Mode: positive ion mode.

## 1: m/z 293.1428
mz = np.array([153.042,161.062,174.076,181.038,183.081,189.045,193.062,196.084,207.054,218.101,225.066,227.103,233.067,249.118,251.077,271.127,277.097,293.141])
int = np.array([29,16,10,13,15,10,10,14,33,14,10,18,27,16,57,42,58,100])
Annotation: Reads as calcium adduct ion (CaC15H25O3+). Confidence 0.55. Retention 3.2 min.

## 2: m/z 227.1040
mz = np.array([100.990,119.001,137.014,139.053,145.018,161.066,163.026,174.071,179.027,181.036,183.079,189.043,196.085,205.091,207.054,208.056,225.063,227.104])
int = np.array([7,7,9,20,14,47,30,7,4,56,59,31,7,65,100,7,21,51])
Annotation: Tentative composition C15H15O2+. This scan alone may not settle the call. Some main peaks are unassigned, so the spectrum may be mixed. Retention 2.9 min.

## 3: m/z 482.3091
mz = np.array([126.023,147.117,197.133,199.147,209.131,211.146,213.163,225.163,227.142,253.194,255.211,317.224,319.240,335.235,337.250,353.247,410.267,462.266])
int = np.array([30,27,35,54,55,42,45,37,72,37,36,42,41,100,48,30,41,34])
ann = ["","C11H15+","C15H17+","C15H19+","C16H17+","C16H19+","C16H21+","C17H21+","C16H19O+","C19H25+","C19H27+","C24H29+","C24H31+","C24H31O+","C24H33O+","C24H33O2+","C26H36NO3+ loss of H8O4",""]
Annotation: Ion C26H44NO7+, likely [M+H]+ of C26H43NO7; structure open. Likely class: Steroids and steroid derivatives. Confidence 0.74. Retention 4.2 min.
Chance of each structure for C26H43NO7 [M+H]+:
0.13 CC(CCC(=O)NCC(=O)O)C1CCC2C3C(O)C(O)C4CC(O)CCC4(C)C3CC(O)C12C (in silico)
0.11 CC(CCC(=O)NCC(=O)O)C1CCC2C3C(O)CC4C(O)C(O)CCC4(C)C3CC(O)C12C
0.04 CC(CCC(=O)O)C1CCC2C3C(O)CC4CC(O)CC(OC(=O)CN)C4(C)C3CC(O)C12C
0.72 something else

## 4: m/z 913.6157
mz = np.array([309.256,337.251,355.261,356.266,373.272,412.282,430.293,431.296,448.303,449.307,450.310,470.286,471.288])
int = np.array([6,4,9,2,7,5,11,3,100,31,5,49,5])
ann = ["","","","","","C26H38NO3+","C26H40NO4+","","","","","",""]
Annotation: Tentative composition C52H85N2O11+. This scan alone may not settle the call. Confidence 0.75. Retention 4.8 min.

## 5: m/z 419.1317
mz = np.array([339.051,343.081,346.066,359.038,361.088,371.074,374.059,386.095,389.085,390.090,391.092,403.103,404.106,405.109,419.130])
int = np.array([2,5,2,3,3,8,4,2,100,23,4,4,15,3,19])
ann = ["","C18H15O7+ loss of C3H8O2","","","","C19H15O8+ loss of C2H8O","","","C19H17O9+ loss of C2H6","","","C20H19O9+ loss of CH4","","","C21H23O9+ precursor"]
Annotation: [M+H]+ of C21H22O9; a weak lead is 7-Hydroxy-3,3',4',5,6,8-hexamethoxyflavone, COc1ccc(-c2oc3c(OC)c(O)c(OC)c(OC)c3c(=O)c2OC)cc1OC or something close to it. Likely class: Flavonoids. Confidence 0.53. Retention 4.7 min.
Chance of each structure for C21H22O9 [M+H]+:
0.30 COc1ccc(-c2oc3c(OC)c(OC)c(OC)c(O)c3c(=O)c2OC)cc1OC
0.07 Natsudaidain, COc1ccc(-c2oc3c(OC)c(OC)c(OC)c(OC)c3c(=O)c2O)cc1OC
0.05 7-Hydroxy-3,3',4',5,6,8-hexamethoxyflavone, COc1ccc(-c2oc3c(OC)c(O)c(OC)c(OC)c3c(=O)c2OC)cc1OC
0.03 Gardenin A, COc1cc(-c2cc(=O)c3c(O)c(OC)c(OC)c(OC)c3o2)cc(OC)c1OC
0.55 something else

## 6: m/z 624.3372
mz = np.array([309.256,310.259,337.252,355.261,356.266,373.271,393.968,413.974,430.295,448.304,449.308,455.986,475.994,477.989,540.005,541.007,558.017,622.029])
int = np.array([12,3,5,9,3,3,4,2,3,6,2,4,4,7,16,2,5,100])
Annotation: Tentative composition C32H50NO11+. This scan alone may not settle the call. Some main peaks are unassigned, so the spectrum may be mixed. Retention 4.4 min.

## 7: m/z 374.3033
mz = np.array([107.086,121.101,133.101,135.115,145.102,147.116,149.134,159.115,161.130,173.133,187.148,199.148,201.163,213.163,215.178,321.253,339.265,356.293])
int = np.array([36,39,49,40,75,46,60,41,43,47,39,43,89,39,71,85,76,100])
ann = ["C8H11+","C9H13+","C10H13+","","C11H13+","C11H15+","C11H17+","","","C13H17+","C14H19+","C15H19+","C15H21+","C16H21+","C16H23+","","C24H35O+ loss of H2O + NH3","C24H38NO+ loss of H2O"]
Annotation: Tentative composition C24H40NO2+. Confidence 0.70. Retention 4.8 min.
Chance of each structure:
0.18 CC(CCC(N)=O)C1CCC2C3CC=C4CC(O)CCC4(C)C3CCC12C as [M+H]+
0.05 CC(CCC(N)=O)C1CCC2C3C(O)CC4CC(O)CCC4(C)C3CCC12C as [M+H-H2O]+
0.04 CC(CCC(N)=O)C1CCC2C3CC(O)C4CC(O)CCC4(C)C3CCC12C as [M+H-H2O]+ (in silico)
0.73 something else

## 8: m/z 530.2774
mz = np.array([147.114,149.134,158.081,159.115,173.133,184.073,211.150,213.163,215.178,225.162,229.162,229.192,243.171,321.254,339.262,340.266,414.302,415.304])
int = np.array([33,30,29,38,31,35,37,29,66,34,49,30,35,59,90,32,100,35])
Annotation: Fragments with one fitting formula: 173.133 C13H17+. Retention 4.3 min.

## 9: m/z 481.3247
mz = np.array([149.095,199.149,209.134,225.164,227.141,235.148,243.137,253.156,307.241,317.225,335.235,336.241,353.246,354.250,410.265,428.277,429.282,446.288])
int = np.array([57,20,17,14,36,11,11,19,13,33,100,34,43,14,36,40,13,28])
ann = ["C10H13O+","C15H19+","C16H17+","C17H21+","C16H19O+","C18H19+","C16H19O2+","","C23H31+","","","","","","","C26H38NO4+ loss of 2 H2O + NH3","","C26H40NO5+ loss of H2O + NH3"]
Annotation: [M+NH4]+ of C26H41NO6; best candidate, uncertain: 7-oxo-glycodeoxycholate, CC(CCC(=O)NCC(=O)O)C1CCC2C3C(=O)CC4CC(O)CCC4(C)C3CC(O)C12C. Likely class: Steroids and steroid derivatives. Confidence 0.63. Retention 4.3 min.
Chance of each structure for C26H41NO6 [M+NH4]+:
0.63 7-oxo-glycodeoxycholate, CC(CCC(=O)NCC(=O)O)C1CCC2C3C(=O)CC4CC(O)CCC4(C)C3CC(O)C12C
0.37 something else

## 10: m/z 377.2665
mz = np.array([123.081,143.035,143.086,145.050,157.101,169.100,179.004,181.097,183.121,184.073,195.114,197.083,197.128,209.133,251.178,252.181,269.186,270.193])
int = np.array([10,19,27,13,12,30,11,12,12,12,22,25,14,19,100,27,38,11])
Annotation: Composition C23H37O4+; not identified further. This scan alone may not settle the call. Some main peaks are unassigned, so the spectrum may be mixed. Retention 4.4 min.

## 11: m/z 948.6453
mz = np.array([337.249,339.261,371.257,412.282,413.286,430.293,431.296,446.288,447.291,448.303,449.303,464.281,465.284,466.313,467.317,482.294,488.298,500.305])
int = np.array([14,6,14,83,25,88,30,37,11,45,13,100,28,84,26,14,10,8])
ann = ["","C19H35N2O3+","C24H35O3+","","","","","","","","","","","","","C22H44NO10+","",""]
Annotation: Tentative composition C52H90N3O12+. Another ion of the same compound would help confirm this. Confidence 0.74. Retention 4.7 min.

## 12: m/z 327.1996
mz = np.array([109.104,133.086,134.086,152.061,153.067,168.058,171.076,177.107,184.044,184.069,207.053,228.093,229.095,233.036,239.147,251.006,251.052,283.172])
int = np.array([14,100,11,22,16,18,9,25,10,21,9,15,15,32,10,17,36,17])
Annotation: [M+H]+ of C14H30O8; best candidate, uncertain: heptaethylene glycol, OCCOCCOCCOCCOCCOCCOCCO. Retention 2.5 min.

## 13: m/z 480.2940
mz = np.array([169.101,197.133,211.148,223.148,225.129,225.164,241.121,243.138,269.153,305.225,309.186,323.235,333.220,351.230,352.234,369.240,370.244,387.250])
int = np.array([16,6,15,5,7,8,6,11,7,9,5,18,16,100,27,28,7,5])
ann = ["C13H13+","C15H17+","C16H19+","C17H19+","C16H17O+","C17H21+","C16H17O2+","C16H19O2+","","C23H29+","","C23H31O+","C24H29O+","C24H31O2+","","C24H33O3+","","C24H35O4+ loss of C2H7NO3"]
Annotation: Tentative composition C26H42NO7+. Likely class: Steroids and steroid derivatives. Confidence 0.69. Retention 4.1 min.

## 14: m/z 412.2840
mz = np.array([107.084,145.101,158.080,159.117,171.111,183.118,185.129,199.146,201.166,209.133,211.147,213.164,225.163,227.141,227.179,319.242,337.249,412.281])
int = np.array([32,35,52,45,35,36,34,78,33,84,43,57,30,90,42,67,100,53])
ann = ["C8H11+","C11H13+","C7H12NO3+","C12H15+","","C14H15+","","","","C16H17+","C16H19+","C16H21+","C17H21+","C16H19O+","C17H23+","C24H31+ loss of C2H7NO3","C24H33O+ loss of C2H5NO2","C26H38NO3+ precursor"]
Annotation: Ion C26H38NO3+, likely [M+H-2H2O]+ of C26H41NO5; structure open. Likely class: Steroids and steroid derivatives. Confidence 0.87. Retention 4.7 min.

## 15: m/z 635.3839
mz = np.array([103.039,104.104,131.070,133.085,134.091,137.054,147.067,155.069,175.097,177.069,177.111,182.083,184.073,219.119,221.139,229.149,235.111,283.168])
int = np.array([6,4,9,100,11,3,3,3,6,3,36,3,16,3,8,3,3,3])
ann = ["C4H7O3+","","C6H11O3+","C6H13O3+","","","","","C8H15O4+","","C8H17O4+","","","","C10H21O5+","","",""]
Annotation: [M+H]+ of C28H58O15; best candidate, uncertain: HO-PEG14-OH, OCCOCCOCCOCCOCCOCCOCCOCCOCCOCCOCCOCCOCCOCCO. Likely class: Organooxygen compounds. Confidence 0.56. Retention 3.4 min.
Chance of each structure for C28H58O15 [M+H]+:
0.56 HO-PEG14-OH, OCCOCCOCCOCCOCCOCCOCCOCCOCCOCCOCCOCCOCCOCCO
0.44 something else

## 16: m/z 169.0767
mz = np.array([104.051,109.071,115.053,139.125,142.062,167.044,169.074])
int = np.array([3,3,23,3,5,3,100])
ann = ["C7H6N+ loss of C4H3N","","C9H7+ loss of C2H2N2","","","","C11H9N2+ precursor"]
Annotation: Ion C11H9N2+, likely [M+H]+ of C11H8N2; structure open. This scan alone may not settle the call. Confidence 0.92. Retention 2.6 min.
Chance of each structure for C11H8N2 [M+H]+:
0.16 Norharman, c1ccc2c(c1)[nH]c1cnccc12
0.06 5-Carboline, c1ccc2c(c1)[nH]c1ccncc12
0.03 Carboline, c1ccc2c(c1)[nH]c1ncccc12
0.75 something else

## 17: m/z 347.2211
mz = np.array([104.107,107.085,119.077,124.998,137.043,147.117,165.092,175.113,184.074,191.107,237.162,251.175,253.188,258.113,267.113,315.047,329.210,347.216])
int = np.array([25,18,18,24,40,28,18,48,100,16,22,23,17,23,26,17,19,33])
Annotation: Precursor loses H2O to 329.210. Fragments with one fitting formula: 147.117 C11H15+, 104.107 C5H14NO+. Commonly read as 104.107 (choline), though other structures fit. Retention 4.0 min.

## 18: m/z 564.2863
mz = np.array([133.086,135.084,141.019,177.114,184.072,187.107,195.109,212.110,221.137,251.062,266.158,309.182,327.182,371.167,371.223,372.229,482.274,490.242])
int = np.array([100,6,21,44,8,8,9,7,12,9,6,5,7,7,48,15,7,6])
ann = ["C6H13O3+","","C6H5O4+","","","","","","C10H21O5+","","C11H24NO6+","C21H25O2+","","","C16H35O9+","","",""]
Annotation: Composition C22H46NO15+; not identified further. Likely class: Organooxygen compounds. This scan alone may not settle the call. Confidence 0.95. Retention 2.7 min.

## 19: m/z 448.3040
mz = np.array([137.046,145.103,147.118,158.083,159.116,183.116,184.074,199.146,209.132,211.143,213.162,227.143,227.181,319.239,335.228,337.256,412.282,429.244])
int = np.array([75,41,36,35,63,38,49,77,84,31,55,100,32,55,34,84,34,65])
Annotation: Precursor loses 2 H2O to 412.282. Retention 4.2 min.

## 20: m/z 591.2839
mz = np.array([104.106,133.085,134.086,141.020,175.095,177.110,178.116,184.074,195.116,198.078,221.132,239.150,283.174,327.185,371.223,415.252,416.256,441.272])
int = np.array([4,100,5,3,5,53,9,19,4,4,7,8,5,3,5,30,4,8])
ann = ["","C6H13O3+","","","C8H15O4+","","","","","","C17H17+","C10H23O6+","C12H27O7+","","","C18H39O10+","","C20H41O10+"]
Annotation: Ion C24H47O16+, likely [M+H]+ of C24H46O16; structure open. Likely class: Organooxygen compounds. Confidence 0.74. Retention 2.8 min.
Chance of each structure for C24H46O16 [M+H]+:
0.17 O=C(O)C1OC(OCCOCCOCCOCCOCCOCCOCCOCCOCCO)C(O)C(O)C1O (in silico)
0.83 something else

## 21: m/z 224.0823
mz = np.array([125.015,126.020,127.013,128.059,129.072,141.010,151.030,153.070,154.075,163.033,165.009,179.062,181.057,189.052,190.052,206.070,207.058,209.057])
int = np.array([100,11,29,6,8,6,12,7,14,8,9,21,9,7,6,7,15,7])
ann = ["C7H6Cl+ loss of C5H9NO","","","","","C7H6ClO+ loss of C5H9N","C9H8Cl+ loss of C3H7NO","","","","C9H6ClO+ loss of C3H9N","C11H12Cl+ loss of CH3NO","","","","","C12H12ClO+ loss of NH3",""]
Annotation: Composition C12H15ClNO+; not identified further. Likely class: Benzene and substituted derivatives. This scan alone may not settle the call. Confidence 0.97. Retention 2.8 min.

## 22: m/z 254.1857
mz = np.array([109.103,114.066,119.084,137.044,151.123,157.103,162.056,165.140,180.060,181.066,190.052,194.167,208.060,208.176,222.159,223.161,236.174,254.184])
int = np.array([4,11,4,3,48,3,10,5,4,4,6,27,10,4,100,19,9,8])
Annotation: Precursor loses CH4O to 222.159. Candidate ion formulas, none certain: C13H24N3O2+ (score 0.82, explains 48%). The first would be C13H23N3O2 as [M+H]+. Assuming C13H24N3O2+: assigned ions: 236.174 C13H22N3O+, 222.159 C12H20N3O+, 151.123 C9H15N2+, 114.066 C4H8N3O+. Retention 4.0 min.

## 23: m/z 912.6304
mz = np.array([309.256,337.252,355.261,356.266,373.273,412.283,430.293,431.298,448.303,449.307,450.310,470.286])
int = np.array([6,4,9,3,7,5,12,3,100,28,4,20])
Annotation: Ion C52H86N3O10+, likely [2M+NH4]+ of C26H41NO5; structure open. Another ion of the same compound would help confirm this. Confidence 0.80. Retention 4.8 min.

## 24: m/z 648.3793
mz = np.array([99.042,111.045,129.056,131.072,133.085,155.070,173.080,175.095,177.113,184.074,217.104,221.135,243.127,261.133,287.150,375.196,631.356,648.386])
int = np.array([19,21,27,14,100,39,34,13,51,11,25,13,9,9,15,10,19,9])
ann = ["C5H7O2+","C6H7O2+","C6H9O3+","","C6H13O3+","C8H11O3+","C8H13O4+","C8H15O4+","C8H17O4+","","","","","C12H21O6+","C14H23O6+","","C28H55O15+ loss of NH3","C28H58NO15+ precursor"]
Annotation: Ion C28H58NO15+, likely [M+NH4]+ of C28H54O15; structure open. Confidence 0.75. Retention 3.2 min.

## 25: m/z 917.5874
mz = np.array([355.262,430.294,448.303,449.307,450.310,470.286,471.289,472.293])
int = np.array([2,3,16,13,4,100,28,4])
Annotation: Tentative composition C52H82N2NaO10+. Confidence 0.72. Retention 4.8 min.

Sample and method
Source given for the study: animalia
Mass spectrometer: maXis
Preparation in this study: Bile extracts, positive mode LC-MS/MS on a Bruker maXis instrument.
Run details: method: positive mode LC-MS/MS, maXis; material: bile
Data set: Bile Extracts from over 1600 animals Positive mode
